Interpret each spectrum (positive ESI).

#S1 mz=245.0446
245.0447 100 (C13H9O5+ (precursor))
227.0338 2 (C13H7O4+ (loss of H2O))
201.0550 25 (C12H9O3+ (loss of CO2))
200.0471 2
199.0392 1
189.0547 1
187.0393 1
184.0520 1
183.0444 6 (C12H7O2+ (loss of CH2O3))
175.0394 1 (C10H7O3+ (loss of C3H2O2))
173.0600 34 (C11H9O2+ (loss of C2O3))
155.0492 4 (C11H7O+ (loss of C2H2O4))
145.0649 3 (C10H9O+ (loss of C3O4))
132.0574 1
131.0852 1
131.0497 1
117.0703 2
86.0970 1
What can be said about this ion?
[M+H]+ of C13H8O5; a weak lead is Urolithin C, O=c1oc2cc(O)ccc2c2cc(O)c(O)cc12 or something close to it. Elutes at 3.2 min.
Possible structures for C13H8O5 [M+H]+ (probability): 25% Urolithin C, O=c1oc2cc(O)ccc2c2cc(O)c(O)cc12 | 22% urolithin M7, O=c1oc2cc(O)ccc2c2c(O)cc(O)cc12 | 14% 1,3,8-trihydroxybenzo[c]chromen-6-one, O=c1oc2cc(O)cc(O)c2c2ccc(O)cc12 | 39% other

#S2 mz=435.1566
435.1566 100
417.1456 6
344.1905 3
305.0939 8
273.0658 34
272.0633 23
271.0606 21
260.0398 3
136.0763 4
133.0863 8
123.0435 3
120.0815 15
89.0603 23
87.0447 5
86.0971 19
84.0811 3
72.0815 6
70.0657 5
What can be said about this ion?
Candidate ion formulas, none certain: C24H23N2O6+ (88% of fragment height). Fragments with one fitting formula: 136.0763 C8H10NO+, 133.0863 C6H13O3+, 120.0815 C8H10N+, 89.0603 C4H9O2+, 87.0447 C4H7O2+, 86.0971 C5H12N+, 84.0811 C5H10N+, 72.0815 C4H10N+, 70.0657 C4H8N+. Elutes at 3.0 min.

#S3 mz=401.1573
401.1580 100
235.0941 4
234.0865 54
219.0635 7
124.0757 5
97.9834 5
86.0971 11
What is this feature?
Fragments with one fitting formula: 86.0971 C5H12N+. Elutes at 3.1 min.

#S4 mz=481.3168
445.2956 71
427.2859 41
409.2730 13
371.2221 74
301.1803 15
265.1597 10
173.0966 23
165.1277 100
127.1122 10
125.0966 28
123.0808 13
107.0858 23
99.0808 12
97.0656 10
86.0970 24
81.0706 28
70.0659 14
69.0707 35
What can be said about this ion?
Precursor loses 2 H2O to 445.2956, 3 H2O to 427.2859. Fragments with one fitting formula: 165.1277 C11H17O+, 127.1122 C8H15O+, 125.0966 C8H13O+, 123.0808 C8H11O+, 107.0858 C8H11+, 99.0808 C6H11O+, 97.0656 C6H9O+, 86.0970 C5H12N+, 81.0706 C6H9+, 70.0659 C4H8N+, 69.0707 C5H9+. Elutes at 2.8 min.

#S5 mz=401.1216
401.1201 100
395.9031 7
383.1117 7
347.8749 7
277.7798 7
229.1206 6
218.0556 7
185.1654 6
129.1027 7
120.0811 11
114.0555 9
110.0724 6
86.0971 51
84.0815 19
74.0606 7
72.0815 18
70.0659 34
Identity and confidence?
Precursor loses H2O to 383.1117. Fragments with one fitting formula: 129.1027 C6H13N2O+, 120.0811 C8H10N+, 114.0555 C5H8NO2+, 86.0971 C5H12N+, 84.0815 C5H10N+, 74.0606 C3H8NO+, 72.0815 C4H10N+, 70.0659 C4H8N+. Elutes at 2.6 min.

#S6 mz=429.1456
429.1463 100 (C20H26N2NaO5S+ (precursor))
412.1187 16 (C20H23NNaO5S+ (loss of NH3))
393.2628 7
384.1245 78 (C19H23NNaO4S+ (loss of CH3NO))
368.1303 21 (C19H23NNaO3S+ (loss of CH3NO2))
342.1132 7 (C17H21NNaO3S+ (loss of C3H5NO2))
339.6699 5
312.8240 6
304.1188 15
304.0895 7
285.7781 5
279.7479 5
197.9764 5
186.0435 4 (C4H12NO5S+)
124.0761 8 (C7H10NO+)
120.8479 5
86.0971 16 (C5H12N+)
72.0817 5 (C4H10N+)
Identity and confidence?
Tentative composition C20H26N2NaO5S+. This ion alone may not settle the call. Elutes at 3.2 min.

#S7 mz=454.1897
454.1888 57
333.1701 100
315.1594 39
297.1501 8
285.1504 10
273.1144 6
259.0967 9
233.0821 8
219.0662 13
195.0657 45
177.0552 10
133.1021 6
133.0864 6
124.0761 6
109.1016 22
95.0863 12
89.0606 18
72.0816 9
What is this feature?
Candidate ion formulas, none certain: C22H32NO7S+ (94% of fragment height). Under C22H32NO7S+: main product ions: 333.1701 C19H25O5+, 315.1594 C19H23O4+, 297.1501 C19H21O3+, 285.1504 C18H21O3+, 259.0967 C15H15O4+, 233.0821 C13H13O4+, 219.0662 C12H11O4+, 195.0657 C10H11O4+, 177.0552 C10H9O3+, 133.1021 C10H13+, 133.0864 C6H13O3+, 124.0761 C7H10NO+, 109.1016 C8H13+, 95.0863 C7H11+, 89.0606 C4H9O2+, 72.0816 C4H10N+. Elutes at 3.2 min.

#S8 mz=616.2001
616.2000 67 (C28H35NNaO13+ (precursor))
462.9582 7
427.1572 20 (C18H28NaO10+)
409.1481 13 (C18H26NaO9+)
291.9138 7
230.0424 100 (C10H9NNaO4+)
136.0969 7 (C5H14NO3+)
136.0759 8 (C8H10NO+)
134.0025 6
129.1020 7
124.0757 7 (C7H10NO+)
120.0809 14 (C8H10N+)
110.0722 8
91.9250 14
86.0973 32 (C5H12N+)
84.0813 9 (C5H10N+)
72.0816 15 (C4H10N+)
70.0659 25 (C4H8N+)
Annotation?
[M+Na]+ of C28H35NO13; a weak lead is CC(=CC=CCC(C)C(O)CC(=O)O)C(=O)OCC1OC(OC2(C(=O)O)CC(=O)Nc3ccccc32)C(O)C(O)C1O or something close to it. Elutes at 3.0 min.
Possible structures for C28H35NO13 [M+Na]+ (probability): 59% CC(=CC=CCC(C)C(O)CC(=O)O)C(=O)OCC1OC(OC2(C(=O)O)CC(=O)Nc3ccccc32)C(O)C(O)C1O | 41% other

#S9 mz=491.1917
434.7524 4
357.9266 4
257.0900 100
243.1338 10 (C11H19N2O4+)
231.1155 5
203.1220 9
173.1282 4 (C8H17N2O2+)
155.1181 12 (C8H15N2O+)
132.1020 4 (C6H14NO2+)
129.1027 7 (C6H13N2O+)
120.0812 4 (C8H10N+)
104.0534 8
86.0970 25 (C5H12N+)
84.0815 12 (C5H10N+)
79.0985 4
72.0814 19 (C4H10N+)
70.0658 16 (C4H8N+)
70.0191 4
Which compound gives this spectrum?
Tentative composition C24H28N4NaO6+. Elutes at 2.7 min.

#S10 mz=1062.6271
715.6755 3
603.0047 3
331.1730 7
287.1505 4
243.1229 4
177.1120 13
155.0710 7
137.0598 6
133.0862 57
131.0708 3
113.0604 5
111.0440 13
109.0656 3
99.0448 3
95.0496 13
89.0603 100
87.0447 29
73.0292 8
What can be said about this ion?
Fragments with one fitting formula: 155.0710 C8H11O3+, 133.0862 C6H13O3+, 95.0496 C6H7O+, 89.0603 C4H9O2+, 87.0447 C4H7O2+, 73.0292 C3H5O2+. Elutes at 3.0 min.

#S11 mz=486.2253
486.2240 16 (C25H32N3O7+ (precursor))
349.1401 42 (C17H21N2O6+)
345.1451 100 (C18H21N2O5+)
332.1129 30 (C17H18NO6+)
327.1347 8 (C18H19N2O4+)
314.1037 16 (C17H16NO5+)
296.0913 17
254.0825 10 (C15H12NO3+)
168.0657 17 (C8H10NO3+)
138.0916 39 (C8H12NO+)
136.0763 7 (C8H10NO+)
129.1024 16 (C6H13N2O+)
120.0813 8 (C8H10N+)
86.0971 59 (C5H12N+)
84.0814 12 (C5H10N+)
84.0450 12 (C4H6NO+)
72.0816 13 (C4H10N+)
70.0659 25 (C4H8N+)
Identity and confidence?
Tentative composition C25H32N3O7+. Elutes at 2.7 min.

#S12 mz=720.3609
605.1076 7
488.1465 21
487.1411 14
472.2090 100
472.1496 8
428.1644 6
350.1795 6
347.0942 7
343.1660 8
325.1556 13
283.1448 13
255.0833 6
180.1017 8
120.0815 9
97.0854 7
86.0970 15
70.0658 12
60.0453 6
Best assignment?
Fragments with one fitting formula: 120.0815 C8H10N+, 86.0970 C5H12N+, 70.0658 C4H8N+, 60.0453 C2H6NO+. Elutes at 3.3 min.

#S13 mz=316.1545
316.1552 51 (C18H22NO4+ (precursor))
288.3123 4
285.0058 7
215.0706 100 (C13H11O3+)
197.0603 24 (C13H9O2+)
187.0755 26 (C12H11O2+)
180.1021 10 (C10H14NO2+)
173.0601 9 (C11H9O2+)
169.0648 68 (C12H9O+)
149.0600 7 (C9H9O2+)
141.0699 20 (C11H9+)
137.0600 7 (C8H9O2+)
128.0708 35 (C6H10NO2+)
121.0654 10 (C8H9O+)
102.0920 21 (C5H12NO+)
100.0764 6 (C5H10NO+)
84.0815 41 (C5H10N+)
56.0505 4
What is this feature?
Likely formula C18H21NO4 ([M+H]+, ion C18H22NO4+). Elutes at 3.1 min.

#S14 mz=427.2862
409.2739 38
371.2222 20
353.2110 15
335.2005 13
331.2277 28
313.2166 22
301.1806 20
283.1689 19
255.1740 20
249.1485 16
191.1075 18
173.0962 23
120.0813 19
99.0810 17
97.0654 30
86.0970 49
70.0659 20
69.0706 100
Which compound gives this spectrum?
Fragments with one fitting formula: 120.0813 C8H10N+, 99.0810 C6H11O+, 97.0654 C6H9O+, 86.0970 C5H12N+, 70.0659 C4H8N+, 69.0706 C5H9+. Elutes at 2.8 min.

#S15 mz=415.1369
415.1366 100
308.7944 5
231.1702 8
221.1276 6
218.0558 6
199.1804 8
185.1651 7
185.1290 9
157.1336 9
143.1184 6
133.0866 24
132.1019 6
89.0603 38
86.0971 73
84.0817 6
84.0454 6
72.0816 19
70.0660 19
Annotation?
Fragments with one fitting formula: 143.1184 C7H15N2O+, 133.0866 C6H13O3+, 89.0603 C4H9O2+, 86.0971 C5H12N+, 84.0817 C5H10N+, 72.0816 C4H10N+, 70.0660 C4H8N+. Elutes at 2.8 min.

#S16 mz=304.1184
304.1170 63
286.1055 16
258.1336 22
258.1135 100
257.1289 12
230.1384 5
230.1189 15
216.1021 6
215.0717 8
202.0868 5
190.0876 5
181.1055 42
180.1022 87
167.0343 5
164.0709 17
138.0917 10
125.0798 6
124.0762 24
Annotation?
Precursor loses CH2O2 to 258.1135, C2H2O3 to 230.1189. Fragments with one fitting formula: 138.0917 C8H12NO+, 124.0762 C7H10NO+. Elutes at 3.0 min.

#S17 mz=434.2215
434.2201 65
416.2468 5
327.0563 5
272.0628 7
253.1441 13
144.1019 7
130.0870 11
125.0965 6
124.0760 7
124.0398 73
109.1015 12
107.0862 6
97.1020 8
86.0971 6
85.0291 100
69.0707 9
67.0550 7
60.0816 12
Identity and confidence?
Fragments with one fitting formula: 130.0870 C6H12NO2+, 125.0965 C8H13O+, 124.0760 C7H10NO+, 124.0398 C6H6NO2+, 109.1015 C8H13+, 107.0862 C8H11+, 97.1020 C7H13+, 86.0971 C5H12N+, 85.0291 C4H5O2+, 69.0707 C5H9+, 67.0550 C5H7+, 60.0816 C3H10N+. Elutes at 3.3 min.

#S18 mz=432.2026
432.2033 55 (C23H30NO7+ (precursor))
312.1439 7 (C15H22NO6+)
288.0190 4
280.0882 4
263.2953 3
233.1174 4 (C14H17O3+)
217.0835 3
176.0241 3
150.0914 30 (C9H12NO+)
147.1137 3
129.1024 9
121.0652 100 (C8H9O+)
87.8686 3
86.0971 22 (C5H12N+)
84.0814 7 (C5H10N+)
84.0451 4
72.0817 16 (C4H10N+)
70.0661 7 (C4H8N+)
Best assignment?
Tentative composition C23H30NO7+. Elutes at 2.2 min.

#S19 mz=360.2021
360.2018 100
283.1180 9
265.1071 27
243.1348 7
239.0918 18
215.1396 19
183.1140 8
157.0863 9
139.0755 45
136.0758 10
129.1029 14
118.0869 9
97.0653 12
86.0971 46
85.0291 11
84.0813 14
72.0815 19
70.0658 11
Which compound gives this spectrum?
Candidate ion formulas, none certain: C17H30NO7+ (66% of fragment height). Under C17H30NO7+: fragment formulas: 283.1180 C14H19O6+, 265.1071 C14H17O5+, 157.0863 C8H13O3+, 139.0755 C8H11O2+, 97.0653 C6H9O+, 85.0291 C4H5O2+. Elutes at 2.1 min.

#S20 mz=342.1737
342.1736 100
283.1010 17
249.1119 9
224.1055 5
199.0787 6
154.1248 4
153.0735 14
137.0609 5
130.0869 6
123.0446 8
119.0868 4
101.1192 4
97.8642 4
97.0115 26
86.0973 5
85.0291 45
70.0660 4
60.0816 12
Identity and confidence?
Candidate ion formulas, none certain: C17H28NO4S+ (77% of fragment height). If right, neutral C17H27NO4S, [M+H]+. Under C17H28NO4S+: fragments: 283.1010 C14H19O4S+, 249.1119 C14H17O4+, 199.0787 C10H15O2S+, 153.0735 C9H13S+, 137.0609 C8H9O2+, 130.0869 C6H12NO2+, 123.0446 C7H7O2+, 119.0868 C9H11+, 97.0115 C5H5S+, 86.0973 C5H12N+, 85.0291 C4H5O2+, 70.0660 C4H8N+, 60.0816 C3H10N+. Precursor loses C3H9N to 283.1010. Elutes at 3.1 min.

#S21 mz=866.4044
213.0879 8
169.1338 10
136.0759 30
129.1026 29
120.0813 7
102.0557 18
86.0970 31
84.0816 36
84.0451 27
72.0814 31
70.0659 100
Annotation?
Fragments with one fitting formula: 169.1338 C9H17N2O+, 136.0759 C8H10NO+, 129.1026 C6H13N2O+, 120.0813 C8H10N+, 102.0557 C4H8NO2+, 86.0970 C5H12N+, 84.0816 C5H10N+, 84.0451 C4H6NO+, 72.0814 C4H10N+, 70.0659 C4H8N+. Elutes at 3.2 min.

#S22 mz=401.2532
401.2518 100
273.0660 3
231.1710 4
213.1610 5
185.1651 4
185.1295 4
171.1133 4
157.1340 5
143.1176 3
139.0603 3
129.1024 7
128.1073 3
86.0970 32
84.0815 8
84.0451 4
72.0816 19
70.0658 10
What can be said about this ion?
Fragments with one fitting formula: 171.1133 C8H15N2O2+, 157.1340 C8H17N2O+, 129.1024 C6H13N2O+, 128.1073 C7H14NO+, 86.0970 C5H12N+, 84.0815 C5H10N+, 84.0451 C4H6NO+, 72.0816 C4H10N+, 70.0658 C4H8N+. Elutes at 2.5 min.

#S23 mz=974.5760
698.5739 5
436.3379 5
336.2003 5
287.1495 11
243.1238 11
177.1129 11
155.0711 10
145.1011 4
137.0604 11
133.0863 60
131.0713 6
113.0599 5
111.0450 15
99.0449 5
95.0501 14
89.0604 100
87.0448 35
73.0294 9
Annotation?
Fragments with one fitting formula: 155.0711 C8H11O3+, 137.0604 C8H9O2+, 133.0863 C6H13O3+, 131.0713 C6H11O3+, 111.0450 C6H7O2+, 95.0501 C6H7O+, 89.0604 C4H9O2+, 87.0448 C4H7O2+. Elutes at 2.9 min.

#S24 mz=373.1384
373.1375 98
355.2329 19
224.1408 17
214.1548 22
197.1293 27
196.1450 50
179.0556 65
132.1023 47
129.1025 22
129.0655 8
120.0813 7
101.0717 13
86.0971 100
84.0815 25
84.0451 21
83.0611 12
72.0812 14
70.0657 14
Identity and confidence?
Fragments with one fitting formula: 132.1023 C6H14NO2+, 129.1025 C6H13N2O+, 120.0813 C8H10N+, 101.0717 C4H9N2O+, 86.0971 C5H12N+, 84.0815 C5H10N+, 84.0451 C4H6NO+, 83.0611 C4H7N2+, 72.0812 C4H10N+, 70.0657 C4H8N+. Elutes at 2.4 min.

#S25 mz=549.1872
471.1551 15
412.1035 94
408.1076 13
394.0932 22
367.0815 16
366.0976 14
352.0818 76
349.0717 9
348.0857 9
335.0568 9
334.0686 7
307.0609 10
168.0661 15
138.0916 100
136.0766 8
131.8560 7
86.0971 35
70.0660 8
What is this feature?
Candidate ion formulas, none certain: C29H29N2O9+ (97% of fragment height). Fragments with one fitting formula: 168.0661 C8H10NO3+, 138.0916 C8H12NO+, 136.0766 C8H10NO+, 86.0971 C5H12N+, 70.0660 C4H8N+. Elutes at 3.1 min.

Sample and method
Organism: Homo sapiens
Acquired on: Q Exactive
Study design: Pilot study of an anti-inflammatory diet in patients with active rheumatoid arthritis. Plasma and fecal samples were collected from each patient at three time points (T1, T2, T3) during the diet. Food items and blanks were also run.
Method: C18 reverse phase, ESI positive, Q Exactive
Extract: methanol-water (1:1)
Treatment: anti-inflammatory diet
Time: visit T3
Material: feces
Clinical group: rheumatoid arthritis
Study: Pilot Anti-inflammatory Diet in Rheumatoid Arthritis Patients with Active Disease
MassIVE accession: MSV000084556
